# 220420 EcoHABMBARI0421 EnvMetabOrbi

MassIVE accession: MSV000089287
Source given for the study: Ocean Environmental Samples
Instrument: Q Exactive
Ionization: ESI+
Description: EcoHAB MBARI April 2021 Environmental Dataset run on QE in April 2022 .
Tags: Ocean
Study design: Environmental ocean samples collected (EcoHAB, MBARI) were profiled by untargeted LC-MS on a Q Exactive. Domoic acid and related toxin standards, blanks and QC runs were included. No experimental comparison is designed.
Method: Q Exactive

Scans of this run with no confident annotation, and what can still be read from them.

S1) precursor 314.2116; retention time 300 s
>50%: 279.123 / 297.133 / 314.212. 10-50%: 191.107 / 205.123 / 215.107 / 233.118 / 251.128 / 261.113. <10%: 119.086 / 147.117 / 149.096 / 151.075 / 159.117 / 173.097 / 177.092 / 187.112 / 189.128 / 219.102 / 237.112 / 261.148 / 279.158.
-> Small ions: 159.117 C12H15+, 149.096 C10H13O+, 147.117 C11H15+, 119.086 C9H11+.

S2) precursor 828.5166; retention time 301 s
>50%: 89.060 [C4H9O2+] / 133.086 [C6H13O3+]. 10-50%: 87.044 [C4H7O2+] / 177.112 [C8H17O4+]. <10%: 117.091 / 131.070 [C6H11O3+] / 175.097 / 221.138.
-> [M+NH4]+ of C36H74O19, probably OCCOCCOCCOCCOCCOCCOCCOCCOCCOCCOCCOCCOCCOCCOCCOCCOCCOCCO. Confidence 0.70.
Candidates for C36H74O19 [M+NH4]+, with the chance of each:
OCCOCCOCCOCCOCCOCCOCCOCCOCCOCCOCCOCCOCCOCCOCCOCCOCCOCCO, p=0.70
other, p=0.30

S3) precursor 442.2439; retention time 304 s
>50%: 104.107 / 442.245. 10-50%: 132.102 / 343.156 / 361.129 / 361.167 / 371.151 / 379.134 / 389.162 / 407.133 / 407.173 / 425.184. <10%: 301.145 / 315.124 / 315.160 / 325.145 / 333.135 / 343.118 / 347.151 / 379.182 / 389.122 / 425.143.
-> Small ions: 132.102 C6H14NO2+, 104.107 C5H14NO+.

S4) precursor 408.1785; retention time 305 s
>50%: 104.107 [C5H14NO+] / 408.178 [C22H27NNaO5+ (precursor)]. 10-50%: 132.102 [C6H14NO2+] / 372.202. <10%: 86.097 / 93.070 / 299.127 / 327.123 / 327.159 / 345.135 / 345.168 / 355.154 / 373.128 / 373.166 / 391.138 / 391.177.
-> Ion formula probably C22H27NNaO5+. This ion alone may not settle the call. Confidence 0.78.

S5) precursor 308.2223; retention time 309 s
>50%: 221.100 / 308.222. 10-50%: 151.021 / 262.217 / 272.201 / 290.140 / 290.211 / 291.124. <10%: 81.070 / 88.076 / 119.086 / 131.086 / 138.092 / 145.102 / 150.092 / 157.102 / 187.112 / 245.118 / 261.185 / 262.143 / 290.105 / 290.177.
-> Ion formula C18H30NO3+; adduct and structure open.

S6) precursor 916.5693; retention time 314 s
>50%: 89.060 [C4H9O2+] / 133.086 [C6H13O3+]. 10-50%: 87.044 [C4H7O2+] / 177.112 [C8H17O4+]. <10%: 91.890 / 131.071 [C6H11O3+] / 175.096 / 184.073 / 369.348 / 396.909 / 605.854 / 739.522 / 773.458.
-> [M+NH4]+ of C40H82O21, probably OCCOCCOCCOCCOCCOCCOCCOCCOCCOCCOCCOCCOCCOCCOCCOCCOCCOCCOCCOCCO. Confidence 0.76.
Candidates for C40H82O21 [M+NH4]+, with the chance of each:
OCCOCCOCCOCCOCCOCCOCCOCCOCCOCCOCCOCCOCCOCCOCCOCCOCCOCCOCCOCCO, p=0.76
other, p=0.24

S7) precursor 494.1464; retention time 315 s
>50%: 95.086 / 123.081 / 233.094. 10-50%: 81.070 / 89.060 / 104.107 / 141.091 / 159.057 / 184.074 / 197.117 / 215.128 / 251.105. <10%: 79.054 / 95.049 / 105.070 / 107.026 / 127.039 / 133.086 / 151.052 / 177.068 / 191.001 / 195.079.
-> Small ions: 141.091 C8H13O2+, 133.086 C6H13O3+, 123.081 C8H11O+, 105.070 C8H9+, 104.107 C5H14NO+, 95.086 C7H11+, 89.060 C4H9O2+, 81.070 C6H9+, 79.054 C6H7+.

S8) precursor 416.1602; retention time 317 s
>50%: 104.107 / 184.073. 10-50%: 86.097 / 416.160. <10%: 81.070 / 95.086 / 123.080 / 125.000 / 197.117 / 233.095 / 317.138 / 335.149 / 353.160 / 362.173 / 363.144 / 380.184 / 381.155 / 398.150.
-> Ranked ion formulas (unconfirmed): C15H32NO8P2+ (90% of fragment height). Small ions: 104.107 C5H14NO+, 86.097 C5H12N+.

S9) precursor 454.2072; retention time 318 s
>50%: 373.165 [C21H25O6+ loss of CH7NO3] / 401.160 [C22H25O7+ loss of 2 H2O + NH3] / 419.174 / 437.187. 10-50%: 104.107 / 309.149 [C20H21O3+] / 313.144 [C19H21O4+] / 327.122 [C19H19O5+] / 327.159 [C20H23O4+] / 337.143 [C21H21O4+] / 341.139 [C20H21O5+] / 345.171 [C20H25O5+] / 355.117 / 355.154 [C21H23O5+ loss of CH9NO4] / 359.149 [C20H23O6+ loss of C2H9NO3] / 373.127 / 377.161 / 383.149 [C22H23O6+ loss of H9NO3] / 391.128 / 391.181 / 419.130 / 437.137.
-> Ion formula C22H32NO9+; adduct and structure open. Likely class: Prenol lipids. Confidence 0.99.

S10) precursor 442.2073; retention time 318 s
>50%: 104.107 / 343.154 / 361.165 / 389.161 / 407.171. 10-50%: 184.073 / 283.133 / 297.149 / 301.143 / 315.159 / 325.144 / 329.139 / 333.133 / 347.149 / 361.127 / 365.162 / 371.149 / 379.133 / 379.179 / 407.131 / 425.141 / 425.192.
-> Losses from the precursor: H2O + NH3 to 407.171. Small ions: 104.107 C5H14NO+.

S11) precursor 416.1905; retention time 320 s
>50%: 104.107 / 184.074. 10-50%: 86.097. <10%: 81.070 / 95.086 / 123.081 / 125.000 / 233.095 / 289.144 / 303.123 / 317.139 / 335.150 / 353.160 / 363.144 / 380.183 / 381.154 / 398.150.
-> Small ions: 104.107 C5H14NO+, 86.097 C5H12N+.

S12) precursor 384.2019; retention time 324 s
>50%: 303.123 [C17H19O5+ loss of C2H11NO2] / 303.159 [C18H23O4+ loss of CH7NO3] / 321.133 [C17H21O6+ loss of C2H9NO] / 331.154 [C19H23O5+ loss of 2 H2O + NH3] / 349.128 / 349.165 [C19H25O6+ loss of H2O + NH3] / 367.138 / 367.176 [C19H27O7+ loss of NH3]. 10-50%: 215.107 / 229.123 / 243.138 [C16H19O2+] / 257.117 [C16H17O3+] / 257.154 [C17H21O2+] / 259.133 [C16H19O3+] / 275.128 [C16H19O4+] / 285.113 [C17H17O4+ loss of C2H13NO3] / 285.149 [C18H21O3+ loss of CH9NO4] / 289.107 [C16H17O5+ loss of C3H13NO2] / 289.143 [C17H21O4+ loss of C2H9NO3] / 313.143 [C19H21O4+ loss of H9NO3] / 321.170 [C18H25O5+ loss of CH5NO2] / 331.117.
-> Ion C19H30NO7+, likely [M+NH4]+ of C19H26O7; structure open. Confidence 0.98.

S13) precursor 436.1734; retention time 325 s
>50%: 436.173 [C20H31KNO7+ (precursor)]. 10-50%: 143.026 [C8H8K+] / 401.160 [C20H28KNO5+•] / 419.171 [C20H30KNO6+•]. <10%: 93.070 [C7H9+] / 95.049 [C6H7O+] / 104.107 [C5H14NO+] / 107.049 [C7H7O+] / 109.065 [C7H9O+] / 147.080 [C10H11O+] / 184.073 [C7H15KNO2+] / 245.058 [C12H14KO3+] / 273.052 [C13H14KO4+] / 281.154 [C19H21O2+] / 309.148 / 327.159 [C20H23O4+] / 337.143 [C19H24KNO2+•] / 355.154 [C19H26KNO3+•] / 373.164 / 383.146 [C17H28KO7+ loss of C3H3N] / 401.120 / 401.199.
-> Ion formula probably C20H31KNO7+. This ion alone may not settle the call. Confidence 0.79.

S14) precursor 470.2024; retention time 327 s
>50%: 371.149 [C21H23O6+ loss of CH9NO4] / 389.160 [C21H25O7+ loss of CH7NO3] / 417.149 / 435.161 / 453.177 [C22H29O10+ loss of NH3]. 10-50%: 109.065 [C7H9O+] / 311.128 [C19H19O4+] / 315.159 [C19H23O4+] / 325.143 [C20H21O4+] / 329.138 [C19H21O5+] / 343.154 [C20H23O5+] / 353.140 [C21H21O5+] / 353.175 / 357.133 [C20H21O6+] / 361.166 [C20H25O6+] / 371.187 / 389.198 / 399.135 / 399.187 / 403.138 [C21H23O8+ loss of CH9NO2] / 407.172 [C21H27O8+ loss of CH5NO2] / 417.194.
-> Ion C22H32NO10+, likely [M+NH4]+ of C22H28O10; structure open. Confidence 0.93.

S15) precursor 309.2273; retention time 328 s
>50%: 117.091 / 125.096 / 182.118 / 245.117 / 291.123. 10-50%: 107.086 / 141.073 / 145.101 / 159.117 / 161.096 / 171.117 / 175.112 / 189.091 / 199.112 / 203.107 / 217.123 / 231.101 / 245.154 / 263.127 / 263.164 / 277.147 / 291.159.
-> Ion formula probably C15H33O6+. Some main peaks are unassigned, so the spectrum may be mixed.

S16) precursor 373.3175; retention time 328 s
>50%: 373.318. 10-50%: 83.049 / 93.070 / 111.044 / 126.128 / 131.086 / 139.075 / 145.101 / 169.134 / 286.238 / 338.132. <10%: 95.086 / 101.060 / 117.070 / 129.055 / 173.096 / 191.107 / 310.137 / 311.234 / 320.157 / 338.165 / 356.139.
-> Ranked ion formulas (unconfirmed): C19H41N4O3+ (78% of fragment height). Small ions: 169.134 C9H17N2O+, 145.101 C11H13+, 131.086 C10H11+, 129.055 C6H9O3+, 126.128 C8H16N+, 117.070 C9H9+, 111.044 C6H7O2+, 101.060 C5H9O2+, 95.086 C7H11+, 93.070 C7H9+, 83.049 C5H7O+.

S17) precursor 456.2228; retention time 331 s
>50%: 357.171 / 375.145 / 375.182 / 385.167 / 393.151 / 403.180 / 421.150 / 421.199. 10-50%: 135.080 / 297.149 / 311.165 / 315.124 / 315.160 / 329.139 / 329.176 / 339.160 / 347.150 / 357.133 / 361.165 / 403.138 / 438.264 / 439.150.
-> Ion C22H34NO9+, likely [M+NH4]+ of C22H30O9; structure open.

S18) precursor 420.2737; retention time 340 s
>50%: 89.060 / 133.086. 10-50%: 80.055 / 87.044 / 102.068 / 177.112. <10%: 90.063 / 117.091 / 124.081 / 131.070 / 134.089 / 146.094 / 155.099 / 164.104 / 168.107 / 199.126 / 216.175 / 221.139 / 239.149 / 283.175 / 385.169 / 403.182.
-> Ranked ion formulas (unconfirmed): C24H38NO5+ (64% of fragment height). Small ions: 133.086 C6H13O3+, 89.060 C4H9O2+, 87.044 C4H7O2+.

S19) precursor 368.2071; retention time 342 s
>50%: 259.133 [C16H19O3+] / 305.138 [C17H21O5+ loss of C2H9NO] / 333.133 / 333.170 [C19H25O5+ loss of H2O + NH3] / 351.144. 10-50%: 213.127 / 217.123 [C14H17O2+] / 241.123 [C16H17O2+] / 241.159 [C17H21O+] / 245.117 / 269.121 / 269.153 [C18H21O2+ loss of CH9NO4] / 271.170 [C18H23O2+ loss of CH7NO4] / 287.128 [C17H19O4+ loss of C2H11NO2] / 287.164 [C18H23O3+ loss of CH7NO3] / 291.123 [C16H19O5+ loss of C3H11NO] / 297.149 [C19H21O3+ loss of H9NO3] / 305.175 [C18H25O4+ loss of CH5NO2] / 315.123 / 315.159 [C19H23O4+ loss of 2 H2O + NH3] / 351.181 [C19H27O6+ loss of NH3] / 368.212.
-> Ion C19H30NO6+, likely [M+NH4]+ of C19H26O6; structure open. Confidence 0.96.

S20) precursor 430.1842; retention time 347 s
>50%: 95.086 [C7H11+] / 123.081 [C8H11O+] / 215.128 [C11H19O4+] / 233.094 [C15H14NaO+]. 10-50%: 79.054 [C6H7+] / 81.070 [C6H9+] / 141.091 [C8H13O2+] / 159.057 / 197.117 [C11H17O3+] / 251.106 / 377.160 [C20H25O7+ loss of CH4NNa] / 395.174. <10%: 89.060 [C4H9O2+] / 105.070 [C8H9+] / 109.065 [C7H9O+] / 313.143 [C19H21O4+] / 331.155 [C19H23O5+ loss of C2H6NNaO2] / 335.148 / 349.165 [C19H25O6+ loss of C2H4NNaO] / 359.149 [C20H23O6+ loss of CH6NNaO] / 367.179 / 413.188.
-> Ion formula probably C21H29NNaO7+. This ion alone may not settle the call. Confidence 0.78.

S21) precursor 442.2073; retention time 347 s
>50%: 343.154 [C20H23O5+ loss of CH9NO4] / 361.165 [C20H25O6+ loss of CH7NO3] / 389.157 / 407.172. 10-50%: 187.133 [C10H19O3+] / 297.148 [C19H21O3+] / 301.144 [C18H21O4+] / 315.123 [C18H19O5+] / 315.160 [C19H23O4+] / 329.138 [C19H21O5+] / 333.170 [C19H25O5+] / 343.191 / 347.149 [C19H23O6+ loss of C2H9NO3] / 362.188 / 365.160 [C19H25O7+ loss of C2H7NO2] / 371.146 / 371.190 / 379.131 / 379.178 / 389.206 / 407.131 / 425.187.
-> Ion C21H32NO9+, likely [M+NH4]+ of C21H28O9; structure open. Confidence 0.94.

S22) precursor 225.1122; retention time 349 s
>50%: 85.029 [C4H5O2+] / 123.117 [C9H15+] / 207.138. 10-50%: 151.075 [C9H11O2+ loss of C3H6O2]. <10%: 81.070 [C6H9+] / 95.086 [C7H11+] / 107.086 [C8H11+] / 109.065 / 109.101 / 121.101 [C9H13+] / 123.081 [C8H11O+] / 125.096 [C8H13O+] / 129.018 / 137.060 / 139.112 / 149.096 [C10H13O+ loss of C2H4O3] / 165.091 [C10H13O2+ loss of C2H4O2] / 167.107 [C10H15O2+ loss of C2H2O2] / 179.107 / 189.091 / 207.102 [C12H15O3+ loss of H2O] / 225.114 [C12H17O4+ (precursor)].
-> Ion C12H17O4+, likely [M+H]+ of C12H16O4; structure open. Confidence 0.86.
